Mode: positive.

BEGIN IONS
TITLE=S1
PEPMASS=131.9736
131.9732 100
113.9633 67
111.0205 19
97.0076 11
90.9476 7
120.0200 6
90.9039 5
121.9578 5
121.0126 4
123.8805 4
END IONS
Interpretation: Reads as inorganic or metal-containing ion. Estimated probability 0.80. tR 14.9 min.

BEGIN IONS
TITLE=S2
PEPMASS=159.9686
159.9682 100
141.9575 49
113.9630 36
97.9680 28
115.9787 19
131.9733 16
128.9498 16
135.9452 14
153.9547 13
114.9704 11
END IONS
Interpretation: Reads as inorganic or metal-containing ion. Estimated probability 0.80. tR 14.9 min.

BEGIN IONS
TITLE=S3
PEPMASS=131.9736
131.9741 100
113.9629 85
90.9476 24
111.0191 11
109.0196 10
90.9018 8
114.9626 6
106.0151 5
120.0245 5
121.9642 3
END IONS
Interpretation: Reads as inorganic or metal-containing ion. Estimated probability 0.80. tR 14.9 min.

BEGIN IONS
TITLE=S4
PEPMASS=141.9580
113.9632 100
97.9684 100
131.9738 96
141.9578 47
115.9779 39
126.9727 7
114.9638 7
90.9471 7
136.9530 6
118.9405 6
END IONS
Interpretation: Reads as inorganic or metal-containing ion. Estimated probability 0.80. tR 14.9 min.

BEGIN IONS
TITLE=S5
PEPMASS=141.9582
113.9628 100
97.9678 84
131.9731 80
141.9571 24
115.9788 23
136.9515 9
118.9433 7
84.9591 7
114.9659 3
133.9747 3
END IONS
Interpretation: Reads as inorganic or metal-containing ion. Estimated probability 0.80. tR 14.9 min.

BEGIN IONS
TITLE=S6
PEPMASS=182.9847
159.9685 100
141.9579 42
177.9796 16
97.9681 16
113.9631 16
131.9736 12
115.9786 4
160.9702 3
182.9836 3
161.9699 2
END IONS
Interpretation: Reads as inorganic or metal-containing ion. Estimated probability 0.80. tR 14.9 min.

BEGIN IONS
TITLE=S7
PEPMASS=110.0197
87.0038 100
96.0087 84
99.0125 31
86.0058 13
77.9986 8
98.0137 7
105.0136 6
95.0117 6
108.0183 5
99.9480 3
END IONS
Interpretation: Reads as magnesium adduct ion (MgC2H7O2Na+). This scan alone may not settle the call. Estimated probability 0.77. tR 14.9 min.

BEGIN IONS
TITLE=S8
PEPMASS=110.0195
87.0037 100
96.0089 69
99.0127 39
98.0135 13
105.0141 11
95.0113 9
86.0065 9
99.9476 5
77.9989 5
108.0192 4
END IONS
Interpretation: Reads as magnesium adduct ion (MgC2H7O2Na+). Estimated probability 0.81. tR 14.9 min.

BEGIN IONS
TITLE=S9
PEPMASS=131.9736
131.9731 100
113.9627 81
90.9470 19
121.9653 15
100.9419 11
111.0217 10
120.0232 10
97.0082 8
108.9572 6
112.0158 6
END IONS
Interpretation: Reads as inorganic or metal-containing ion. Estimated probability 0.80. tR 14.9 min.

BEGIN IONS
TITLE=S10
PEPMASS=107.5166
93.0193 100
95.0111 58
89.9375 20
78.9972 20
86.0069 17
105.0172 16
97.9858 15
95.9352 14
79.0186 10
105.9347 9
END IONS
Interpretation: Not annotated. tR 14.9 min.

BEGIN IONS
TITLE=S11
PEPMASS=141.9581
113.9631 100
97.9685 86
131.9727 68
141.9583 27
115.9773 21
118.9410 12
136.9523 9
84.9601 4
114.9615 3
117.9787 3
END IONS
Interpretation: Reads as inorganic or metal-containing ion. Estimated probability 0.80. tR 14.8 min.

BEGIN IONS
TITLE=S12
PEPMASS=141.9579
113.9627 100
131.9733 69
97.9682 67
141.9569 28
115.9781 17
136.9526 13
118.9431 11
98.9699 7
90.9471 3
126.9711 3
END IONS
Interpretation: Reads as inorganic or metal-containing ion. Estimated probability 0.80. tR 14.9 min.

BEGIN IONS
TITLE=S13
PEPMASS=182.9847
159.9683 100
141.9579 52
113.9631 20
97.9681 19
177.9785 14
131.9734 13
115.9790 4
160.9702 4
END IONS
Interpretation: Reads as inorganic or metal-containing ion. Estimated probability 0.80. tR 14.9 min.

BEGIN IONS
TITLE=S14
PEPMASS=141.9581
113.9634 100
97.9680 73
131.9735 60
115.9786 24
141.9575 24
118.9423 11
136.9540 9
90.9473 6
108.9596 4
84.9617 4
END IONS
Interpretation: Reads as inorganic or metal-containing ion. Estimated probability 0.80. tR 14.9 min.

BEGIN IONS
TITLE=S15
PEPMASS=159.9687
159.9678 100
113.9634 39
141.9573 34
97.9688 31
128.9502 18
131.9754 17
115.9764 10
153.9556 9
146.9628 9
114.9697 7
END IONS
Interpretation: Reads as inorganic or metal-containing ion. Estimated probability 0.80. tR 14.9 min.

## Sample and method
Organism or sample type: Mus musculus
Mass spectrometer: maXis
Health: autism spectrum disorder model
Data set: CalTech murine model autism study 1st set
